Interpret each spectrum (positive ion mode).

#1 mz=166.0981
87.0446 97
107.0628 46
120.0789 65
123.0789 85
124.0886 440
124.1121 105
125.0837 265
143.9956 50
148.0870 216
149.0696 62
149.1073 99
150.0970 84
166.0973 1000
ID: C8H12N3O+; most likely C8H11N3O as [M+H]+. No structure assigned. Retention 9.6 min.

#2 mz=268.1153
86.0576 79
87.0446 73 C4H7O2+
90.9783 68 C3NaO2+
101.0594 181 C5H9O2+
109.0985 63
114.0648 81
133.0928 85
139.9378 46
144.0789 90 C8H11NNa+
151.1094 69 C8H16NaO+
161.1087 65
172.0975 535 C8H14NO3+ loss of C3H5NaO2
173.1035 73
186.1114 930
187.1145 81
188.0914 48 C8H14NO4+ loss of C3H5NaO
189.8623 42
191.1493 76
192.1153 49
194.0795 75 C8H13NNaO3+ loss of C3H6O2
195.0779 69
208.0937 54 C9H15NNaO3+ loss of C2H4O2
209.0938 95
210.0839 53
226.1031 64
226.1359 54
227.0188 86
227.1296 76
228.0444 55
240.1160 54
242.1628 54
249.1442 114
252.1389 63
265.8184 46
268.1156 1000 C11H19NNaO5+ precursor
ID: Tentative composition C11H19NNaO5+. Retention 9.5 min.
Ranked candidates for C11H19NO5 [M+Na]+: CC(=O)OCCCN(CCOC(C)=O)C(C)=O (in silico) 11%; CC(=O)OCCN1CCC(O)C1COC(C)=O 3%; other 86%

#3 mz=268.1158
87.0427 85
95.0816 39
97.1045 42
99.0478 36
101.0600 115 C5H9O2+
102.0620 52
116.9730 36
127.0753 30 C7H11O2+
171.8008 50
172.0964 412 C8H14NO3+ loss of C3H5NaO2
173.0931 49 C10H14NaO+ loss of CH5NO4
186.1127 666 C9H16NO3+ loss of C2H3NaO2
186.1497 27
187.1188 95
188.1214 36
194.0807 86 C10H12NO3+ loss of CH7NaO2
196.1318 39
223.1741 41
223.2068 44
233.1495 39
242.1320 33
249.1459 71
250.1470 48
250.1950 47
266.2206 36
268.1155 1000 C11H19NNaO5+ precursor
ID: C11H19NNaO5+; most likely C11H19NO5 as [M+Na]+. No structure assigned. Likely class: Carboxylic acids and derivatives. A better scan would help confirm this. Retention 9.5 min.
Ranked candidates for C11H19NO5 [M+Na]+: CCC(=O)OCCN(CCOC(C)=O)C(C)=O (in silico) 10%; 2-[formyl(2-propanoyloxyethyl)amino]ethyl propanoate, CCC(=O)OCCN(C=O)CCOC(=O)CC 8%; other 82%

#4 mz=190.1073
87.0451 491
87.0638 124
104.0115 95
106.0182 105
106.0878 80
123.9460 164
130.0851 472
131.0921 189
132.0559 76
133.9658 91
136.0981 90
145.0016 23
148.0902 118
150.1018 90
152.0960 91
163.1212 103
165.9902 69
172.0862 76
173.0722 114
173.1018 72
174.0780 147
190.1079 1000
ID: Tentative composition C8H16NO4+. Retention 9.5 min.

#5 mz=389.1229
82.9490 59
149.0275 66
158.0823 59
168.0070 45
176.0825 72 C11H12O2+•
184.8851 48
232.0822 46
242.0702 46
243.0609 45
244.0333 80
271.0508 45
272.0783 49
284.0790 50
298.0449 97
301.0311 100
311.0974 68
313.0714 75 C17H13O6+ loss of C3H8O2
314.0761 45
316.0562 109 C16H12O7+•
317.0607 69
329.0374 45
331.0796 186 C17H15O7+ loss of C3H6O
332.0849 76
341.0637 45 C18H13O7+ loss of C2H8O
344.0593 77
344.1724 51
356.0888 61 C19H16O7+•
357.0924 94
359.0754 552 C18H15O8+ loss of C2H6
360.0762 126
361.0755 54
361.0846 54
374.0979 154 C19H18O8+•
375.0988 62
387.1948 47
389.1231 1000 C20H21O8+ precursor
ID: C20H21O8+; most likely C20H20O8 as [M+H]+. No structure assigned. Likely class: Flavonoids. Retention 9.5 min.

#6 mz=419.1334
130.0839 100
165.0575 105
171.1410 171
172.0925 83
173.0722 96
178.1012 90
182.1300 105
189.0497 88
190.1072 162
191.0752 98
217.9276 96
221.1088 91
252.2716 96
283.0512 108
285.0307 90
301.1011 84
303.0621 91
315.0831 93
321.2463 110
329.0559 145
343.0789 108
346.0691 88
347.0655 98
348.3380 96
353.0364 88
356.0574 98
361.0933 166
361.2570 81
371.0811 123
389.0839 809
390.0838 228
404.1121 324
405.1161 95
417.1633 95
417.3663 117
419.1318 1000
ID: C21H23O9+; most likely C21H22O9 as [M+H]+. No structure assigned. Retention 9.7 min.

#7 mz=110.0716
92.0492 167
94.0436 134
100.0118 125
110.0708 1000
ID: Tentative composition C5H8N3+. Retention 9.6 min.

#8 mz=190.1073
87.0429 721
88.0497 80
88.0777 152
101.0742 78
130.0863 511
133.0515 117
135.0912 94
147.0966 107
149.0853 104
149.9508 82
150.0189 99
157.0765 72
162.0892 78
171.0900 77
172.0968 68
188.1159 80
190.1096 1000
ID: Losses from the precursor: C2H4O2 to 130.0863. Ranked ion formulas (unconfirmed): C8H16NO4+ 0.81. Top candidate: [M+H]+ of C8H15NO4. If C8H16NO4+: fragment formulas: 172.0968 C8H14NO3+, 130.0863 C6H12NO2+, 87.0429 C4H7O2+. Retention 9.5 min.

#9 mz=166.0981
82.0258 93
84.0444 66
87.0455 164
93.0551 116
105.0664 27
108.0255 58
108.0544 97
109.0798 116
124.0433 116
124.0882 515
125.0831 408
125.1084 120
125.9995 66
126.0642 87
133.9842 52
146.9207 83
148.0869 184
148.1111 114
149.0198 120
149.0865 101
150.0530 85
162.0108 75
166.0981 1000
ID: Ion formula C8H12N3O+; adduct and structure open. A better scan would help confirm this. Retention 9.5 min.

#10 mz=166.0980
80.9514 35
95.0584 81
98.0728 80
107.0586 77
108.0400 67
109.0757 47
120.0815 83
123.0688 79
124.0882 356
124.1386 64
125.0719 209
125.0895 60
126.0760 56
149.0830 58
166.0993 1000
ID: Losses from the precursor: C2H2O to 124.0882. Small ions: 125.0719 C6H9N2O+, 120.0815 C8H10N+, 109.0757 C6H9N2+. Possible markers: 120.0815 (phenylalanine immonium). Ranked ion formulas (unconfirmed): C8H12N3O+ 0.43. Retention 9.5 min.

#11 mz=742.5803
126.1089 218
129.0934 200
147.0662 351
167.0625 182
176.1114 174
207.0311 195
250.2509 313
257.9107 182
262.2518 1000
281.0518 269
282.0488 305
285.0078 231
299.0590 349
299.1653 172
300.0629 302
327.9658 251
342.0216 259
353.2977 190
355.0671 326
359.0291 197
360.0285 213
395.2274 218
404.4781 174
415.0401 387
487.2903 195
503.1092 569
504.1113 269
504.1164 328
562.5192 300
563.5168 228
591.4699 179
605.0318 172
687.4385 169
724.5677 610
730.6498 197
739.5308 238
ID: Losses from the precursor: H2O to 724.5677, C6H12O6 to 562.5192. Retention 9.4 min.

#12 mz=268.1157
87.0459 136
98.9865 35
101.0613 105
102.0621 33
130.9730 39
133.9820 45
139.1136 33
148.9762 37
167.0807 32
172.0955 238 C6H15NNaO3+ loss of C5H4O2
173.1063 55
184.8852 46
186.1127 792 C9H16NO3+ loss of C2H3NaO2
187.1101 103
187.1285 63
191.1385 45
194.0821 48 C10H12NO3+ loss of CH7NaO2
199.0971 40 C10H15O4+ loss of CH4NNaO
199.1252 36
200.1268 38
208.0951 68 C9H15NNaO3+ loss of C2H4O2
211.1228 36
214.1465 40
223.1237 60
225.1208 32
251.2024 40
252.1075 64
264.9830 32
268.1151 1000 C11H19NNaO5+ precursor
ID: C11H19NNaO5+; most likely C11H19NO5 as [M+Na]+. No structure assigned. Likely class: Carboxylic acids and derivatives. A better scan would help confirm this. Retention 9.5 min.
Ranked candidates for C11H19NO5 [M+Na]+: CCC(=O)OCCN(CCOC(C)=O)C(C)=O (in silico) 10%; 2-[formyl(2-propanoyloxyethyl)amino]ethyl propanoate, CCC(=O)OCCN(C=O)CCOC(=O)CC 8%; other 82%

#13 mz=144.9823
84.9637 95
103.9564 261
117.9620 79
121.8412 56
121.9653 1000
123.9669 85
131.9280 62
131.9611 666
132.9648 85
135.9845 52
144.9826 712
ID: Reads as inorganic or metal-containing ion. Retention 9.7 min.

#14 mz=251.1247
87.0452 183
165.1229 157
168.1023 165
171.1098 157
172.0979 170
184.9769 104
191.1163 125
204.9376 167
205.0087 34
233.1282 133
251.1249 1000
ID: Losses from the precursor: C3H2O3 to 165.1229. Small ions: 165.1229 C6H17N2O3+. Retention 9.6 min.

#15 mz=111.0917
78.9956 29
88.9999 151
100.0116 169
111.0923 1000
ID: Tentative composition C6H11N2+. Retention 9.4 min.

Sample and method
Source: Homo sapiens
Instrument: maXis
Study design: MS/MS data were collected from the skin of people living in towns and from surfaces in their homes (walls and floors of living room, bedroom, kitchen and bathroom). The study looks at how urbanization and house features shape the chemistry of skin and the built environment.
This injection: material: skin of right hand
Title: Amazon urbanization skin and environmental samples
Tags: Amazon, skin, environment, urbanization
